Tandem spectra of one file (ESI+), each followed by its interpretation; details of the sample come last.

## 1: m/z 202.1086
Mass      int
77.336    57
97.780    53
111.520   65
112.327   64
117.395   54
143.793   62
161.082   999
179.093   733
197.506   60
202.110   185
Tentative composition C10H12N5+. (p = 0.81). Retention time: 3 s.
Peak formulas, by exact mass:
202.110 C10H12N5+ precursor
161.082 C8H9N4+ (loss of C2H3N)

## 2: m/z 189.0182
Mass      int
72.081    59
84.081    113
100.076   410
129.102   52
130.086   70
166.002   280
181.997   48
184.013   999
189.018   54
Unknown. Retention time: 20 s.

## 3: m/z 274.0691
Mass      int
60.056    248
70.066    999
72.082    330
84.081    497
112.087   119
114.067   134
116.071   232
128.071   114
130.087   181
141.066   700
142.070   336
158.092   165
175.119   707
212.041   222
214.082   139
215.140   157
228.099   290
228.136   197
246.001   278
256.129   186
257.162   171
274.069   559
Fragments with one fitting formula: 158.092 C6H12N3O2+, 141.066 C6H9N2O2+, 128.071 C6H10NO2+, 116.071 C5H10NO2+, 114.067 C4H8N3O+, 112.087 C5H10N3+, 84.081 C5H10N+, 70.066 C4H8N+. Retention time: 20 s.

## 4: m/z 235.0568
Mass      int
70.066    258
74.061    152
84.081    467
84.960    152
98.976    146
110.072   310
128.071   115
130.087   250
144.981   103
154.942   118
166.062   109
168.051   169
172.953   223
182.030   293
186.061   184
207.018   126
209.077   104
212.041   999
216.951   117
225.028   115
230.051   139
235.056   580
No confident match or formula. Retention time: 21 s.

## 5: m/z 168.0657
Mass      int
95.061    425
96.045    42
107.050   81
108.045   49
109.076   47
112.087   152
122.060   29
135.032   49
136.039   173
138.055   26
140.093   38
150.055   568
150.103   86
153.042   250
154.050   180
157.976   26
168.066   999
Composition C8H10NO3+; not identified further. A better scan would help confirm this. (p = 0.97). Retention time: 22 s.
Peak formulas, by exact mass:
168.066 C8H10NO3+ precursor
154.050 C7H8NO3+ (loss of CH2)
153.042 C7H7NO3+•
150.055 C8H8NO2+ (loss of H2O)
138.055 C7H8NO2+ (loss of CH2O)
136.039 C7H6NO2+ (loss of CH4O)
122.060 C7H8NO+ (loss of CH2O2)
108.045 C6H6NO+ (loss of C2H4O2)
107.050 C7H7O+ (loss of CH3NO2)
96.045 C5H6NO+ (loss of C3H4O2)
Candidates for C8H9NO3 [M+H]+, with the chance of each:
11% methyl 5-amino-2-hydroxybenzoate, COC(=O)c1cc(N)ccc1O
6% Methyl 4-Amino-2-hydroxybenzoate, COC(=O)c1ccc(N)cc1O
83% not listed

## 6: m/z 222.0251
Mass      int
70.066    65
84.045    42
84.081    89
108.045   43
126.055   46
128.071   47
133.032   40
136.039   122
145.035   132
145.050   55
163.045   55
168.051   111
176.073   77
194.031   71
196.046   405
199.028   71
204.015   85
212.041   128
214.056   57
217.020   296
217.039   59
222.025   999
Precursor loses H2O to 204.015, CO to 194.031. Retention time: 22 s.

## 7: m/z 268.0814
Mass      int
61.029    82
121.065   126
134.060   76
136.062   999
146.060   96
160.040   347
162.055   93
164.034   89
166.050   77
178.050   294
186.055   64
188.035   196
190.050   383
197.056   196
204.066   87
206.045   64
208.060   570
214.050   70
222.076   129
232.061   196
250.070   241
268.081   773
Composition C12H14NO6+; not identified further. (p = 1.00). Retention time: 24 s.
Peak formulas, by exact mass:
268.081 C12H14NO6+ precursor
250.070 C12H12NO5+ (loss of H2O)
232.061 C12H10NO4+ (loss of 2 H2O)
222.076 C11H12NO4+ (loss of CH2O2)
214.050 C12H8NO3+ (loss of 3 H2O)
208.060 C10H10NO4+ (loss of C2H4O2)
206.045 C10H8NO4+ (loss of C2H6O2)
204.066 C11H10NO3+ (loss of CH2O2 + H2O)
190.050 C10H8NO3+ (loss of C2H6O3)
188.035 C10H6NO3+ (loss of C2H8O3)
186.055 C11H8NO2+ (loss of CH6O4)
178.050 C9H8NO3+ (loss of C3H6O3)
166.050 C8H8NO3+
164.034 C8H6NO3+
162.055 C9H8NO2+
160.040 C9H6NO2+
146.060 C9H8NO+
134.060 C8H8NO+
121.065 C8H9O+
61.029 C2H5O2+
Candidates, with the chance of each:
6% O=C(O)c1ccc(O)c(NC2OCC(O)C(O)C2O)c1 as [M+H-H2O]+ (in silico)
6% O=C(O)c1cccc2c1NC1OCC(O)CC1(O)O2 as [M+H]+
4% OCC1OC(C2=CC3=C(O)N=C(O)C3=C2)C(O)C1O as [M+H]+
84% not listed

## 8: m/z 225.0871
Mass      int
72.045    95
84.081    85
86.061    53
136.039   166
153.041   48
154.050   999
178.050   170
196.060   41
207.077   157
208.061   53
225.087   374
[M+H]+ of C10H12N2O4; a weak lead is 5-(3-aminopropanoylamino)-2-hydroxybenzoic acid, NCCC(=O)Nc1ccc(O)c(C(=O)O)c1 or something close to it. (p = 0.50). Retention time: 25 s.
Peak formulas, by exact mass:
225.087 C10H13N2O4+ precursor
208.061 C10H10NO4+ (loss of NH3)
207.077 C10H11N2O3+ (loss of H2O)
196.060 C9H10NO4+ (loss of CH3N)
178.050 C9H8NO3+ (loss of CH5NO)
154.050 C7H8NO3+ (loss of C3H5NO)
136.039 C7H6NO2+ (loss of C3H7NO2)
86.061 C4H8NO+
84.081 C5H10N+
72.045 C3H6NO+
Candidates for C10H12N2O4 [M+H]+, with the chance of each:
42% 5-(3-aminopropanoylamino)-2-hydroxybenzoic acid, NCCC(=O)Nc1ccc(O)c(C(=O)O)c1
10% 3-(3-aminopropanoylamino)-4-hydroxybenzoic acid, NCCC(=O)Nc1cc(C(=O)O)ccc1O
48% not listed

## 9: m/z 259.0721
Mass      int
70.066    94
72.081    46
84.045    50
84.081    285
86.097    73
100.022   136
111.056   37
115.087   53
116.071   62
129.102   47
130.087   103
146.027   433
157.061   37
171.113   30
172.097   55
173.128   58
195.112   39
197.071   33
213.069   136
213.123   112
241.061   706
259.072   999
C13H11N2O4+; most likely C13H10N2O4 as [M+H]+. No structure assigned. Retention time: 27 s.

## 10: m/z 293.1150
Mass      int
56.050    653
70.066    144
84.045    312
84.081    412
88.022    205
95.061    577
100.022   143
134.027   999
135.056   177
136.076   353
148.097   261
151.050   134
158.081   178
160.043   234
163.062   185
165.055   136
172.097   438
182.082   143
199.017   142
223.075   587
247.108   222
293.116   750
Fragments with one fitting formula: 172.097 C8H14NO3+, 158.081 C7H12NO3+, 148.097 C6H14NO3+, 136.076 C8H10NO+, 95.061 C5H7N2+, 84.081 C5H10N+, 84.045 C4H6NO+, 70.066 C4H8N+. Retention time: 27 s.

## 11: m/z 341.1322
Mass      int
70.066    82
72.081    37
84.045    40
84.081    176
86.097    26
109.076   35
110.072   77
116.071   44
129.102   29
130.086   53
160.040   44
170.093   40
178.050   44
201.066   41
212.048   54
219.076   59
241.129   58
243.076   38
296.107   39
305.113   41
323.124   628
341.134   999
Tentative composition C13H22N2NaO7+. This ion alone may not settle the call. Retention time: 28 s.

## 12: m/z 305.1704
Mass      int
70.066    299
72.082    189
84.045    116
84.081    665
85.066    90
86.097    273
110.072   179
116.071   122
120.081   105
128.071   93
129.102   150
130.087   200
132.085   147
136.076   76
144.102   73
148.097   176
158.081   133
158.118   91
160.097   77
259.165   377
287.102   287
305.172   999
Tentative composition C13H25N2O6+. (p = 0.67). Retention time: 28 s.
Peak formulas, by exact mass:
305.172 C13H25N2O6+ precursor
259.165 C12H23N2O4+ (loss of CH2O2)
160.097 C7H14NO3+
158.118 C8H16NO2+
158.081 C7H12NO3+
148.097 C6H14NO3+
144.102 C7H14NO2+
136.076 C8H10NO+
130.087 C6H12NO2+
129.102 C6H13N2O+
128.071 C6H10NO2+
120.081 C8H10N+
116.071 C5H10NO2+
86.097 C5H12N+
85.066 C5H9O+
84.081 C5H10N+
84.045 C4H6NO+
72.082 C4H10N+
70.066 C4H8N+

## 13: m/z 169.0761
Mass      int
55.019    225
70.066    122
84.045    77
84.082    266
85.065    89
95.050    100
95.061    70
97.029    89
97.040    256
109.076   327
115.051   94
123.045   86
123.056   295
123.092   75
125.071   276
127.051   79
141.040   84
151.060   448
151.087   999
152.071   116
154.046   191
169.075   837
Tentative composition C11H9N2+. This spectrum alone may not be enough to confirm it. Retention time: 28 s.

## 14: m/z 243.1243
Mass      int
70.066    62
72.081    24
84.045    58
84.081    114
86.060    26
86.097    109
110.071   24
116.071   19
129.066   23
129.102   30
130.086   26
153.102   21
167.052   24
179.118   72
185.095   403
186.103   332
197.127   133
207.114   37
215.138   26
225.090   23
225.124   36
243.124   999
Fragments with one fitting formula: 129.102 C6H13N2O+, 110.071 C5H8N3+, 86.097 C5H12N+, 86.060 C4H8NO+, 72.081 C4H10N+, 70.066 C4H8N+. Retention time: 29 s.

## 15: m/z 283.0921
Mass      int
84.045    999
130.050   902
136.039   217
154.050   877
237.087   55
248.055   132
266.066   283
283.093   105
C12H15N2O6+; most likely C12H14N2O6 as [M+H]+. No structure assigned. Likely class: Carboxylic acids and derivatives. (p = 1.00). Retention time: 29 s.
Peak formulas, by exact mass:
283.093 C12H15N2O6+ precursor
266.066 C12H12NO6+ (loss of NH3)
248.055 C12H10NO5+ (loss of H2O + NH3)
237.087 C11H13N2O4+ (loss of CH2O2)
154.050 C7H8NO3+
136.039 C7H6NO2+
130.050 C5H8NO3+
84.045 C4H6NO+
Candidates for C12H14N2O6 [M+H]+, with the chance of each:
6% NC(CCC(=O)Nc1ccc(O)c(C(=O)O)c1)C(=O)O
4% NC(CCC(=O)Nc1cc(C(=O)O)ccc1O)C(=O)O (in silico)
90% not listed

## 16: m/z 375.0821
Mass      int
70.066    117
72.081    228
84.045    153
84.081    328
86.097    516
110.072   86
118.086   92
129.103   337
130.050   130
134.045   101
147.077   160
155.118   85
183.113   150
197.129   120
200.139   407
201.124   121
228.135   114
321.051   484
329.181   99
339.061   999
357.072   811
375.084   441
C17H15N2O8+; most likely C17H14N2O8 as [M+H]+. No structure assigned. A better scan would help confirm this. (p = 0.87). Retention time: 30 s.
Peak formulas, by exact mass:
375.084 C17H15N2O8+ precursor
357.072 C17H13N2O7+ (loss of H2O)
339.061 C17H11N2O6+ (loss of 2 H2O)
321.051 C17H9N2O5+ (loss of 3 H2O)
134.045 C4H8NO4+
130.050 C5H8NO3+
84.045 C4H6NO+
70.066 C4H8N+
Candidates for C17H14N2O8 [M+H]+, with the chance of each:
32% Nc1c(C(=O)O)cc(Cc2cc(C(=O)O)c(N)c(C(=O)O)c2)cc1C(=O)O
10% Nc1cc(C(=O)O)c(Cc2cc(C(=O)O)c(N)cc2C(=O)O)cc1C(=O)O
58% not listed

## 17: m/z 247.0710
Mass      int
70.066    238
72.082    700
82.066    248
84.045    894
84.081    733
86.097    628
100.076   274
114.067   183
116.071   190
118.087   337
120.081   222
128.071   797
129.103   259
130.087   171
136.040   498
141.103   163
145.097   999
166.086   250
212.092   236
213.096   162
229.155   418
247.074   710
Fragments with one fitting formula: 128.071 C6H10NO2+, 120.081 C8H10N+, 116.071 C5H10NO2+, 114.067 C4H8N3O+, 100.076 C5H10NO+, 84.081 C5H10N+, 84.045 C4H6NO+, 82.066 C5H8N+, 70.066 C4H8N+. Retention time: 30 s.

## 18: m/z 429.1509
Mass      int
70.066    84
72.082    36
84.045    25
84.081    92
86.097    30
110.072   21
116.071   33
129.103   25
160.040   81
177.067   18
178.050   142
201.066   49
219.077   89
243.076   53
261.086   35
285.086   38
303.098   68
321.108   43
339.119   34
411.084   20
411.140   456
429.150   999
Fragments with one fitting formula: 129.103 C6H13N2O+, 116.071 C5H10NO2+, 86.097 C5H12N+, 84.081 C5H10N+, 84.045 C4H6NO+, 70.066 C4H8N+. Retention time: 31 s.

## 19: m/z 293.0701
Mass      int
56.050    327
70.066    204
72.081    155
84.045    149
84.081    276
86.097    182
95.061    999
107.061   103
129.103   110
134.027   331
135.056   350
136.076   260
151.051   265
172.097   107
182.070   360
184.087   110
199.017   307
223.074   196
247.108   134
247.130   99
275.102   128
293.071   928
Tentative composition C12H13N4O3S+. (p = 0.69). Retention time: 31 s.
Peak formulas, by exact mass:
293.071 C12H13N4O3S+ precursor
199.017 C7H7N2O3S+ (loss of C5H6N2)
184.087 C11H10N3+
182.070 C8H10N2O3+•
151.051 C7H7N2O2+
136.076 C8H10NO+
135.056 C7H7N2O+
134.027 C4H8NO2S+
107.061 C6H7N2+
95.061 C5H7N2+
84.045 C4H6NO+
70.066 C4H8N+
56.050 C3H6N+

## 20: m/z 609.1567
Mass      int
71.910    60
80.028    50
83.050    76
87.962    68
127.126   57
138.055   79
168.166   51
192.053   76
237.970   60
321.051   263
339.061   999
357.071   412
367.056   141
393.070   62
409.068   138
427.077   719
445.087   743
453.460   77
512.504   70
Tentative formulas, best first: C26H29N2O15+ 0.19. Fragments with one fitting formula: 138.055 C7H8NO2+. Retention time: 31 s.

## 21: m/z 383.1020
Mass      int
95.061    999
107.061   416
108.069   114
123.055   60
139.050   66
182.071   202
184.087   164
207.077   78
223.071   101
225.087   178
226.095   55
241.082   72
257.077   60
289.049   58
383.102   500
Tentative composition C15H19N4O6S+. (p = 0.52). Retention time: 31 s.
Peak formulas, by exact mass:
383.102 C15H19N4O6S+ precursor
289.049 C10H13N2O6S+ (loss of C5H6N2)
257.077 C10H13N2O6+
241.082 C10H13N2O5+
225.087 C10H13N2O4+
223.071 C10H11N2O4+
207.077 C10H11N2O3+
184.087 C11H10N3+
182.071 C11H8N3+
139.050 C6H7N2O2+
123.055 C6H7N2O+
108.069 C6H8N2+•
107.061 C6H7N2+
95.061 C5H7N2+

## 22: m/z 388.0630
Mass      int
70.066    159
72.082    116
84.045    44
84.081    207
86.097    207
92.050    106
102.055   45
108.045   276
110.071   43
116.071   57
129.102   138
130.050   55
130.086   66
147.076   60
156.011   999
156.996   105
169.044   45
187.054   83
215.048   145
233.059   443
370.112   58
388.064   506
Tentative composition C14H18N3O6S2+. (p = 0.64). Retention time: 32 s.
Peak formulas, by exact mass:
388.064 C14H18N3O6S2+ precursor
233.059 C8H13N2O4S+
215.048 C8H11N2O3S+
187.054 C7H11N2O2S+
169.044 C7H9N2OS+
156.996 C6H5O3S+
156.011 C6H6NO2S+
147.076 C5H11N2O3+
130.086 C6H12NO2+
130.050 C5H8NO3+
129.102 C6H13N2O+
116.071 C5H10NO2+
110.071 C5H8N3+
108.045 C6H6NO+
102.055 C4H8NO2+
92.050 C6H6N+
86.097 C5H12N+
84.081 C5H10N+
84.045 C4H6NO+
72.082 C4H10N+
70.066 C4H8N+

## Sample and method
Organism or sample type: Homo sapiens
Acquired on: Q Exactive
Sample: extract: methanol-water (1:1); time: visit T3; method: C18 reverse phase, ESI positive, Q Exactive; clinical group: rheumatoid arthritis; treatment: anti-inflammatory diet; material: feces
Data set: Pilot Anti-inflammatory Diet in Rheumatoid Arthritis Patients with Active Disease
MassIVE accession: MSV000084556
